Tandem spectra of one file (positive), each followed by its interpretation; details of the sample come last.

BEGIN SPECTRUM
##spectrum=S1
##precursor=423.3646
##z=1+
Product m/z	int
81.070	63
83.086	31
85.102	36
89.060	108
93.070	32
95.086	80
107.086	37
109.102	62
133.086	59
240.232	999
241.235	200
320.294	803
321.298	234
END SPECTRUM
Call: Fragments with one fitting formula: 109.102 C8H13+, 95.086 C7H11+, 89.060 C4H9O2+, 81.070 C6H9+. No formula scored well. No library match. RT = 311 s

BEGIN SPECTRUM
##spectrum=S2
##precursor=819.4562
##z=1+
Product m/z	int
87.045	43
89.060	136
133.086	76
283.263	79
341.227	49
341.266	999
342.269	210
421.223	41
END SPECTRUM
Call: Tentatively 2-[2-(2-dodecoxyethoxy)ethoxy]ethyl hydrogen sulfate, CCCCCCCCCCCCOCCOCCOCCOS(=O)(=O)O or a related isomer (C18H38O7S, [2M+Na]+). Likely class: Organic sulfuric acids and derivatives. Another ion of the same compound would help confirm this. RT = 317 s

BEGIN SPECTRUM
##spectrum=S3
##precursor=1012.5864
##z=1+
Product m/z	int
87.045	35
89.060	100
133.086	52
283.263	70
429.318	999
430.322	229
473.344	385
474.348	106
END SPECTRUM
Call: Fragments with one fitting formula: 89.060 C4H9O2+. No formula scored well. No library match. RT = 323 s

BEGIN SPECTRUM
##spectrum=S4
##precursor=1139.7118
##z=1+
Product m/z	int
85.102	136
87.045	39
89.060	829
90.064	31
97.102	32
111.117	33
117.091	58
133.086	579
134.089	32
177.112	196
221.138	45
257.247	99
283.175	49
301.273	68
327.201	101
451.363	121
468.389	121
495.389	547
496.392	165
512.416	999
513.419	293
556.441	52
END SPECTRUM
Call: Fragments with one fitting formula: 117.091 C6H13O2+, 89.060 C4H9O2+, 85.102 C6H13+. No formula scored well. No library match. RT = 325 s

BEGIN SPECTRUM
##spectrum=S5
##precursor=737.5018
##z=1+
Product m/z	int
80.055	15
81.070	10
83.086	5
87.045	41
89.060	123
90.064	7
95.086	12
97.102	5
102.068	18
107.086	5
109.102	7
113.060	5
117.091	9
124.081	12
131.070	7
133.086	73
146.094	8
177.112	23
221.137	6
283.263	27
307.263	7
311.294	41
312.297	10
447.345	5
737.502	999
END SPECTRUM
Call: C36H74NaO13+; most likely C36H74O13 as [M+Na]+. No structure assigned. Likely class: Organooxygen compounds. Another ion of the same compound would help confirm this. RT = 329 s

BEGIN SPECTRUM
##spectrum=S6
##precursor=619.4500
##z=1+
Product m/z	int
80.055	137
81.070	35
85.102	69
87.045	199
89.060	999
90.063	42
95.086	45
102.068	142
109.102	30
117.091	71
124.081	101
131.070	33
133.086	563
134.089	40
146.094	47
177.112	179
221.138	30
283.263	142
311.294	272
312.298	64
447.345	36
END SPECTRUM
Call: Fragments with one fitting formula: 117.091 C6H13O2+, 89.060 C4H9O2+, 87.045 C4H7O2+, 85.102 C6H13+. No formula scored well. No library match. RT = 331 s

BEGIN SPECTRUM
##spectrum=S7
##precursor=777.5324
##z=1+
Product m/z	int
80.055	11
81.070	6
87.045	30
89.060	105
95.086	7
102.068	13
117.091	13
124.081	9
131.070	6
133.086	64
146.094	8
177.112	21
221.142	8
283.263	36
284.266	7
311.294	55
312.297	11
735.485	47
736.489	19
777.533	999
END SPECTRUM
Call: Mass differences fit C3H6 to 735.485. Fragments with one fitting formula: 131.070 C6H11O3+, 117.091 C6H13O2+, 95.086 C7H11+, 89.060 C4H9O2+, 87.045 C4H7O2+. No formula scored well. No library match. RT = 334 s

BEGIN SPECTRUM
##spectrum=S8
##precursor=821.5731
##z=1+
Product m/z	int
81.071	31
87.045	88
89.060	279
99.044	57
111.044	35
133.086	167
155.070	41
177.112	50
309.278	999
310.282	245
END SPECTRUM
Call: Ion formula probably C42H81N2O13+. Another ion of the same compound would help confirm this. RT = 350 s

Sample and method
Listed for the study as a whole: Homo sapiens, environmental samples
Mass spectrometer: Orbitrap (Q-Exactive)
Study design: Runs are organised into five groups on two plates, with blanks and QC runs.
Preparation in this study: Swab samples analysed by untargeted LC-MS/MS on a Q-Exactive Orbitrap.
Run details: material: swab
